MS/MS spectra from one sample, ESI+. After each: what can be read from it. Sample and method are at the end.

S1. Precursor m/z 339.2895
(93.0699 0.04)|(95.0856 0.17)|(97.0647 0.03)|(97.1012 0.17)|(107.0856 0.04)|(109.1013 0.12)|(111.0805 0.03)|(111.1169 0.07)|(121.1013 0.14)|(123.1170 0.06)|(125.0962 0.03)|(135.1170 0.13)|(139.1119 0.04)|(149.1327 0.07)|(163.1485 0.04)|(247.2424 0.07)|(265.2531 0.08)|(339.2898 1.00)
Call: Ion C21H39O3+, likely [M+H-H2O]+ of C21H40O4; structure open. (p = 0.84). Eluted at 1416 s.
Fragment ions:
m/z 339.2898 precursor
m/z 265.2531 C18H33O+ (loss of C3H6O2)
m/z 247.2424 C18H31+ (loss of C3H8O3)
m/z 163.1485 C12H19+
m/z 149.1327 C11H17+
m/z 139.1119 C9H15O+
m/z 135.1170 C10H15+
m/z 125.0962 C8H13O+
m/z 123.1170 C9H15+
m/z 121.1013 C9H13+
m/z 111.1169 C8H15+
m/z 111.0805 C7H11O+
m/z 109.1013 C8H13+
m/z 107.0856 C8H11+
m/z 97.1012 C7H13+
m/z 97.0647 C6H9O+
m/z 95.0856 C7H11+
m/z 93.0699 C7H9+

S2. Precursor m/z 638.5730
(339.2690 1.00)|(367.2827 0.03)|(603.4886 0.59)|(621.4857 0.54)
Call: The ion is C39H76NO5+. This scan alone may not settle the call. Some main peaks are unassigned, so the spectrum may be mixed. Eluted at 1417 s.

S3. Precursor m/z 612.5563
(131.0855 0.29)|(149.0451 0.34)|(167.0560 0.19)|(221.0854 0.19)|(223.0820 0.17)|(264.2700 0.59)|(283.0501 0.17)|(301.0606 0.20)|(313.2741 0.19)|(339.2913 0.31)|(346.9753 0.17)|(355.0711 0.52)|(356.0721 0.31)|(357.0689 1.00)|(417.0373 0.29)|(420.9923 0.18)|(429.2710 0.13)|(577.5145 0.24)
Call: Tentative composition C37H74NO5+. Eluted at 1411 s.

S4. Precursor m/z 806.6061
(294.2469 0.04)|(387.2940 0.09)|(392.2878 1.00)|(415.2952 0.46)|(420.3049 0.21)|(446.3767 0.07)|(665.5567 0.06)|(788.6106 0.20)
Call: Tentative composition C47H85NO7P+. Eluted at 1405 s.

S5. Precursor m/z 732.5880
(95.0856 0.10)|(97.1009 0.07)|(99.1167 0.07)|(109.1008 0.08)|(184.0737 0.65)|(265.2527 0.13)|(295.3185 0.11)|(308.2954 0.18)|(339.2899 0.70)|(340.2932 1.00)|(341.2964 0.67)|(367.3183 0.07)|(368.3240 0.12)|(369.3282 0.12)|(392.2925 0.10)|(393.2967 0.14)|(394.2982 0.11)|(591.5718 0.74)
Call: Tentative composition C41H83NO7P+. Likely class: Glycerophospholipids. (p = 0.81). Eluted at 1407 s.
Fragment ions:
m/z 591.5718 C39H75O3+
m/z 392.2925 C20H43NO4P+
m/z 339.2899 C21H39O3+
m/z 308.2954 C20H38NO+
m/z 265.2527 C18H33O+
m/z 184.0737 C5H15NO4P+
m/z 109.1008 C8H13+
m/z 99.1167 C7H15+
m/z 97.1009 C7H13+
m/z 95.0856 C7H11+

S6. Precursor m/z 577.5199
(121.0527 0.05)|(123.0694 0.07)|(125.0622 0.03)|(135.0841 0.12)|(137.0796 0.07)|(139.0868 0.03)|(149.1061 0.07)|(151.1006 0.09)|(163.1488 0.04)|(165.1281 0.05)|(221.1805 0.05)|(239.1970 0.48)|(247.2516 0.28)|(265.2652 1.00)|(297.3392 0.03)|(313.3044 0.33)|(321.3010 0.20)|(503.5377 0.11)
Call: The ion is C37H69O4+. This scan alone may not settle the call. Some main peaks are unassigned, so the spectrum may be mixed. Eluted at 1414 s.

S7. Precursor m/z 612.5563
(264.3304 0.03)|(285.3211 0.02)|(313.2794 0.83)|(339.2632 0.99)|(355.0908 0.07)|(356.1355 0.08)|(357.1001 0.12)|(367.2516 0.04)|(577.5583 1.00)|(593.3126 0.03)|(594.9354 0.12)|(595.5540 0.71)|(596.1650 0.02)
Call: Tentative composition C37H74NO5+. Some main peaks are unassigned, so the spectrum may be mixed. Eluted at 1411 s.

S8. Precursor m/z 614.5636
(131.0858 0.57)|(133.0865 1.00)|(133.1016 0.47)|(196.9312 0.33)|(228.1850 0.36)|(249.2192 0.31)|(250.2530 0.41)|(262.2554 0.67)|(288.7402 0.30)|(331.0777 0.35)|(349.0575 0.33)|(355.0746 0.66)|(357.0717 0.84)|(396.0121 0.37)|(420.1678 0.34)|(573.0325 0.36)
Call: Tentative composition C37H74NO5+. The selected precursor is its M+2 isotope peak. Eluted at 1418 s.

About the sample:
Organism: Homo sapiens
MS platform: LTQ Orbitrap Velos
Strain: HEK293T-ACE2
Treatment: mock infection
Material: cells
Title: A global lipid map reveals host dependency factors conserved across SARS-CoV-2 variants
